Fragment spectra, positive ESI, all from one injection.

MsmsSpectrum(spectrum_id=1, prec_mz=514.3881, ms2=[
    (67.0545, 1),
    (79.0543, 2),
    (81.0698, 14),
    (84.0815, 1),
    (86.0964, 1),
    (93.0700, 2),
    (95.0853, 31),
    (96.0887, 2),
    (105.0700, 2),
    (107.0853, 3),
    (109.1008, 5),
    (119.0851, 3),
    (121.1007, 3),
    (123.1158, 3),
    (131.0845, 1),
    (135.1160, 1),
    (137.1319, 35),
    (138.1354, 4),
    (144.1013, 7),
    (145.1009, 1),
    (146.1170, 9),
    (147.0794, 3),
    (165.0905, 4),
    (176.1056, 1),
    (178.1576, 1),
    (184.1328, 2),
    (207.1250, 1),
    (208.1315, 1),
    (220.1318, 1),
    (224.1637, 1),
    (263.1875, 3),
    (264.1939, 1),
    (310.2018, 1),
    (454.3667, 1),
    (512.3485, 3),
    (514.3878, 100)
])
Tentative composition C32H52NO4+. tR 17.7 min.
Peak assignments: 79.0543 = C6H7+; 81.0698 = C6H9+; 84.0815 = C5H10N+; 93.0700 = C7H9+; 95.0853 = C7H11+; 105.0700 = C8H9+; 107.0853 = C8H11+; 109.1008 = C8H13+; 119.0851 = C9H11+; 144.1013 = C7H14NO2+; 146.1170 = C7H16NO2+; 147.0794 = C10H11O+; 165.0905 = C10H13O2+; 184.1328 = C10H18NO2+; 514.3878 = precursor

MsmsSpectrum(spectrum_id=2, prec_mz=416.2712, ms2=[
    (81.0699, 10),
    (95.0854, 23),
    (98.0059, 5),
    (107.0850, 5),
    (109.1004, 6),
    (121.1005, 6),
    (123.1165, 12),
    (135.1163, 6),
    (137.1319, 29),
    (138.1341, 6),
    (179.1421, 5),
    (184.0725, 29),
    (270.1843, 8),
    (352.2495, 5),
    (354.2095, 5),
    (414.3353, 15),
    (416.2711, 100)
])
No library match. No confident formula. Small ions: 95.0854 C7H11+, 81.0699 C6H9+. tR 17.9 min.

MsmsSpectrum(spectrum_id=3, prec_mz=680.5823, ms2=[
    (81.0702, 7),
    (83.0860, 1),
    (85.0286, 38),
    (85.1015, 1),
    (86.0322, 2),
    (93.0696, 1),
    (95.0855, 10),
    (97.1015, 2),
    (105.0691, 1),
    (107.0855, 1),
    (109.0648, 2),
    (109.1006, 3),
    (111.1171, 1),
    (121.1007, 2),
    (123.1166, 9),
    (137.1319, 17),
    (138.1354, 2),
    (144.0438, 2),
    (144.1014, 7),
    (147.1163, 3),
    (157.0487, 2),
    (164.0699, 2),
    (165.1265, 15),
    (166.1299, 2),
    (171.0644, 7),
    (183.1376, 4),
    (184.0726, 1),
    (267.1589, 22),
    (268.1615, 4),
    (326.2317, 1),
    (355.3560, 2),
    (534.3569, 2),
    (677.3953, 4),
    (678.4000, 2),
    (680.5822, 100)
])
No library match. Tentative formulas, best first: C41H78NO6+, score 0.68. Assuming C41H78NO6+: fragment formulas: 355.3560 C23H47O2+, 267.1589 C15H23O4+, 183.1376 C11H19O2+, 171.0644 C8H11O4+, 165.1265 C11H17O+, 164.0699 C9H10NO2+, 157.0487 C7H9O4+, 147.1163 C11H15+, 109.1006 C8H13+, 109.0648 C7H9O+, 97.1015 C7H13+, 95.0855 C7H11+, 85.0286 C4H5O2+, 81.0702 C6H9+. tR 17.4 min.

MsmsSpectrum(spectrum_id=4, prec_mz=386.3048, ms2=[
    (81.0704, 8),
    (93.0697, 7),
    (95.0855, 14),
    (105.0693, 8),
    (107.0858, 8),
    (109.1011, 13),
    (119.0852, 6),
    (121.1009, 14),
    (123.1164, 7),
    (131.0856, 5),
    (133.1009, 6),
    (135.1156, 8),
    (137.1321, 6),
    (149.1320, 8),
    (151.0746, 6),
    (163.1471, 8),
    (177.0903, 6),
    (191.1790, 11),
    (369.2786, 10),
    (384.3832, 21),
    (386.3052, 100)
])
The ion is C25H40NO2+. tR 17.4 min.
Peak assignments: 81.0704 = C6H9+; 93.0697 = C7H9+; 95.0855 = C7H11+; 105.0693 = C8H9+; 107.0858 = C8H11+; 109.1011 = C8H13+; 119.0852 = C9H11+; 131.0856 = C10H11+; 133.1009 = C10H13+; 149.1320 = C11H17+; 151.0746 = C9H11O2+; 163.1471 = C12H19+; 177.0903 = C11H13O2+; 191.1790 = C14H23+; 369.2786 = C25H37O2+ (NH3 lost); 386.3052 = precursor

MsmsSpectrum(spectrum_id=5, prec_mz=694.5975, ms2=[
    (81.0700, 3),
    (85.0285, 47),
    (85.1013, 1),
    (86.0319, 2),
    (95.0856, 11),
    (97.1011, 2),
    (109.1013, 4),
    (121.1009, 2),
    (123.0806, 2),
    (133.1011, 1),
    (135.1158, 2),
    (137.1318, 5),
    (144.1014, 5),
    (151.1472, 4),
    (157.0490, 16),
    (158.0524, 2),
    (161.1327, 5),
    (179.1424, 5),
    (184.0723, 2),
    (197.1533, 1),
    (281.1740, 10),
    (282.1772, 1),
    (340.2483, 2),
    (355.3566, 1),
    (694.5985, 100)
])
Tentative composition C42H80NO6+. tR 17.7 min.
Peak assignments: 81.0700 = C6H9+; 85.0285 = C4H5O2+; 95.0856 = C7H11+; 97.1011 = C7H13+; 109.1013 = C8H13+; 151.1472 = C11H19+; 157.0490 = C7H9O4+; 161.1327 = C12H17+; 179.1424 = C12H19O+; 281.1740 = C16H25O4+; 340.2483 = C19H34NO4+; 694.5985 = precursor

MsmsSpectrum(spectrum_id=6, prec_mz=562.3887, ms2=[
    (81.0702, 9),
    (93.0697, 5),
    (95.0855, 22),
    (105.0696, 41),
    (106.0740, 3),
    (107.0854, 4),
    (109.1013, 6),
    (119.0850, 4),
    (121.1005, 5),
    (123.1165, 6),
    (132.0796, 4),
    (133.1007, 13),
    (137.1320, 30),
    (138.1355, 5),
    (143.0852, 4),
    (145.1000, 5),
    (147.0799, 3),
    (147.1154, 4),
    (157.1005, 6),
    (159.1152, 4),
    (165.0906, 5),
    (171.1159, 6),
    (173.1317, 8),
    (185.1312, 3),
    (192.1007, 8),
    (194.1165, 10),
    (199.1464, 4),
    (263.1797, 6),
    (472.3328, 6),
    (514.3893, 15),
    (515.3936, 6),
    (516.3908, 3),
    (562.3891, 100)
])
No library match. Tentative formulas, best first: C36H52NO4+, score 0.39; C29H57NO7P+, score 0.24. Small ions: 143.0852 C11H11+, 133.1007 C10H13+, 119.0850 C9H11+, 109.1013 C8H13+, 107.0854 C8H11+, 105.0696 C8H9+, 95.0855 C7H11+, 93.0697 C7H9+, 81.0702 C6H9+. tR 17.7 min.

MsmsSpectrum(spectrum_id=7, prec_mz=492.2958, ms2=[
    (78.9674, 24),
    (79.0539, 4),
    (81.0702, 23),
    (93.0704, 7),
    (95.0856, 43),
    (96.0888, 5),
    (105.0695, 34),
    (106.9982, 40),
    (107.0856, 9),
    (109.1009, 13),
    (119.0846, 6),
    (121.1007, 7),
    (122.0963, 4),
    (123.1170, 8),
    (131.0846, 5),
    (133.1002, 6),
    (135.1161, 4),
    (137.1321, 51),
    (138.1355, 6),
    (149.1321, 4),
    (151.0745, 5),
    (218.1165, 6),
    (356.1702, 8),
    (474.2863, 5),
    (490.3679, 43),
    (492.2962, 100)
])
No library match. No confident formula. Losses from the precursor: H2O to 474.2863. Small ions: 149.1321 C11H17+, 122.0963 C8H12N+, 109.1009 C8H13+, 107.0856 C8H11+, 105.0695 C8H9+, 95.0856 C7H11+, 93.0704 C7H9+, 81.0702 C6H9+, 79.0539 C6H7+. tR 17.5 min.

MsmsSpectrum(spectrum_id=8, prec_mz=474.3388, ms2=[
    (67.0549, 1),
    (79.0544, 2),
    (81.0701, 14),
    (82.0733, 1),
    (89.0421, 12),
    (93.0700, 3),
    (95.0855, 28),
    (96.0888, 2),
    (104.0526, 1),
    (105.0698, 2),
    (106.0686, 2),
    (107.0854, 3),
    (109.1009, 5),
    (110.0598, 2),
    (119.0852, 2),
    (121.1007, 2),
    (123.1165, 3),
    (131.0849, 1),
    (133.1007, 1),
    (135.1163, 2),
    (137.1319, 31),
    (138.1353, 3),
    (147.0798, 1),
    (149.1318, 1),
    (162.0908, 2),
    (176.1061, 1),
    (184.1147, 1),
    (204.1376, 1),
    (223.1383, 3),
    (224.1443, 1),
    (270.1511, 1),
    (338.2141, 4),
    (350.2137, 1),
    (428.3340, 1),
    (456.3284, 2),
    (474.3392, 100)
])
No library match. Tentative formulas, best first: C29H48NO2S+, score 0.33. Small ions: 119.0852 C9H11+, 109.1009 C8H13+, 107.0854 C8H11+, 105.0698 C8H9+, 95.0855 C7H11+, 93.0700 C7H9+, 81.0701 C6H9+, 79.0544 C6H7+. tR 17.3 min.

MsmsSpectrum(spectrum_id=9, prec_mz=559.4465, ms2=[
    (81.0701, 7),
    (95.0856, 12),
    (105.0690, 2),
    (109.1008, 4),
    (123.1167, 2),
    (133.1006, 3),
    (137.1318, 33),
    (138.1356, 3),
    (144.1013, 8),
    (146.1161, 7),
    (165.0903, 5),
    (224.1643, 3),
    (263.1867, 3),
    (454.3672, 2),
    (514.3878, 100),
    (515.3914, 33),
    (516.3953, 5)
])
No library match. No confident formula. Losses from the precursor: C2H7N to 514.3878. Small ions: 95.0856 C7H11+, 81.0701 C6H9+. tR 17.7 min.

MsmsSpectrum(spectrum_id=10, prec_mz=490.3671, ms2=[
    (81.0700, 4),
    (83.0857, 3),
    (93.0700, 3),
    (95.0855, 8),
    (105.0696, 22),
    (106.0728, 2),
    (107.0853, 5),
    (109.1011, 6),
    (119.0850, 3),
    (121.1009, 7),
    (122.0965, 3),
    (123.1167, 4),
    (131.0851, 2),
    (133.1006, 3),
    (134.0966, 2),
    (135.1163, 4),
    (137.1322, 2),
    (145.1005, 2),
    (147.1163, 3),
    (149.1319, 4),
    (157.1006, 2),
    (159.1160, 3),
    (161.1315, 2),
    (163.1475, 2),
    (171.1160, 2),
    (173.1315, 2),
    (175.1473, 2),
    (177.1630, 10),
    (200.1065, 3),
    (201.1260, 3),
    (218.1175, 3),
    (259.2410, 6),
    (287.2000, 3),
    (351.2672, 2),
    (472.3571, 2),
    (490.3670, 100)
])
Tentative composition C33H48NO2+. tR 17.6 min.
Peak assignments: 81.0700 = C6H9+; 83.0857 = C6H11+; 93.0700 = C7H9+; 95.0855 = C7H11+; 105.0696 = C8H9+; 107.0853 = C8H11+; 109.1011 = C8H13+; 119.0850 = C9H11+; 122.0965 = C8H12N+; 131.0851 = C10H11+; 133.1006 = C10H13+; 134.0966 = C9H12N+; 145.1005 = C11H13+; 147.1163 = C11H15+; 149.1319 = C11H17+; 157.1006 = C12H13+; 159.1160 = C12H15+; 161.1315 = C12H17+; 163.1475 = C12H19+; 171.1160 = C13H15+; 173.1315 = C13H17+; 175.1473 = C13H19+; 177.1630 = C13H21+; 200.1065 = C13H14NO+; 201.1260 = C14H17O+; 218.1175 = C13H16NO2+; 259.2410 = C19H31+; 287.2000 = C19H27O2+; 351.2672 = C25H35O+; 472.3571 = C33H46NO+ (H2O lost); 490.3670 = precursor

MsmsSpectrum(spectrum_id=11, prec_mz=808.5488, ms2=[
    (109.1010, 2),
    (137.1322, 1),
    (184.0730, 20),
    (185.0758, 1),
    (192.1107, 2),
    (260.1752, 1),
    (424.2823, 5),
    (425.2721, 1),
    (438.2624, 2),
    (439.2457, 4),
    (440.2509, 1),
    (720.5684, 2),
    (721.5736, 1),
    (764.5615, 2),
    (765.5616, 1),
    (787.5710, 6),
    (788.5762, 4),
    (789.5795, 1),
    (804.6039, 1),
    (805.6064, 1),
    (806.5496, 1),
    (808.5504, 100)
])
Tentative composition C45H79NO9P+. tR 18.0 min.
Peak assignments: 109.1010 = C8H13+; 184.0730 = C5H15NO4P+; 720.5684 = C43H79NO5P+ (C2O4 lost); 764.5615 = C44H79NO7P+ (CO2 lost); 808.5504 = precursor

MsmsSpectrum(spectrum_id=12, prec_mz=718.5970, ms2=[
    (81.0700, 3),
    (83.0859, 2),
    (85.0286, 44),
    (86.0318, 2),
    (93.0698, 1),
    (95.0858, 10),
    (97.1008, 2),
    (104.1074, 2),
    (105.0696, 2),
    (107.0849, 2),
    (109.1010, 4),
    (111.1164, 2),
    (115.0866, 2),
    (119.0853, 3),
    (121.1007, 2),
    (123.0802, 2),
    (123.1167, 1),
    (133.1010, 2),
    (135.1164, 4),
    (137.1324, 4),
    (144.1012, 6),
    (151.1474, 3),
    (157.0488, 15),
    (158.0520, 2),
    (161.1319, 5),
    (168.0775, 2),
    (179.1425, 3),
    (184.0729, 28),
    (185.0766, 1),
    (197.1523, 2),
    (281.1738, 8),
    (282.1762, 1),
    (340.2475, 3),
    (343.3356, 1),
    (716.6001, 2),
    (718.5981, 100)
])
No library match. No confident formula. Small ions: 119.0853 C9H11+, 109.1010 C8H13+, 95.0858 C7H11+, 85.0286 C4H5O2+, 81.0700 C6H9+. tR 17.4 min.

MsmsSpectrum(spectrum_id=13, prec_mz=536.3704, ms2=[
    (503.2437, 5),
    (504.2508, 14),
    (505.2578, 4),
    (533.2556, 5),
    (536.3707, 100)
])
Tentative composition C32H51NNaO4+. Another ion of the same compound would help confirm this. tR 17.7 min.

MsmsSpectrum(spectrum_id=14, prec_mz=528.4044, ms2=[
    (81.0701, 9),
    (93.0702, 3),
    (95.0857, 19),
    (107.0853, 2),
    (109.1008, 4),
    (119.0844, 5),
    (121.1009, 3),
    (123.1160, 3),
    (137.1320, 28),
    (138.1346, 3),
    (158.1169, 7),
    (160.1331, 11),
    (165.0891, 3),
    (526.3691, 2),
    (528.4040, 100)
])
Tentative composition C33H54NO4+. tR 17.9 min.
Peak assignments: 81.0701 = C6H9+; 93.0702 = C7H9+; 95.0857 = C7H11+; 107.0853 = C8H11+; 109.1008 = C8H13+; 119.0844 = C9H11+; 158.1169 = C8H16NO2+; 160.1331 = C8H18NO2+; 528.4040 = precursor

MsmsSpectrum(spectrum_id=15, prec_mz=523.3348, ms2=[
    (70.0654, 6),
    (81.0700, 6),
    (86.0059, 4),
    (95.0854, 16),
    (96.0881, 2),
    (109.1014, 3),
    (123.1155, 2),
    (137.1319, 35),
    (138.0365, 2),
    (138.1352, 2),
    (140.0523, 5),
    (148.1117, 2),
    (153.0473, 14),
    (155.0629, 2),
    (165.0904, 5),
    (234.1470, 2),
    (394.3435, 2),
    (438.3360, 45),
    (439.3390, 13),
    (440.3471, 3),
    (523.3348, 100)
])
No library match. No confident formula. Small ions: 109.1014 C8H13+, 95.0854 C7H11+, 81.0700 C6H9+, 70.0654 C4H8N+. tR 17.4 min.

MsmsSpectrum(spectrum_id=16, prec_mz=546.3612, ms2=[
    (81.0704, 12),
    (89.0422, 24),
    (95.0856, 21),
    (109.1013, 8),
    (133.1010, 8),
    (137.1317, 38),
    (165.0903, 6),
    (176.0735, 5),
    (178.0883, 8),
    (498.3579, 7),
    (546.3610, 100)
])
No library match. Tentative formulas, best first: C32H52NO4S+, score 0.24. Losses from the precursor: CH4S to 498.3579. Small ions: 133.1010 C10H13+, 109.1013 C8H13+, 95.0856 C7H11+, 81.0704 C6H9+. tR 17.3 min.

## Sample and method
Source: Tethya (sponge)
Extract: dichloromethane-methanol (1:1)
Setting: Solomon Islands
Method: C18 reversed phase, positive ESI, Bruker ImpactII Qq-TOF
Material: frozen sponge tissue
Dataset: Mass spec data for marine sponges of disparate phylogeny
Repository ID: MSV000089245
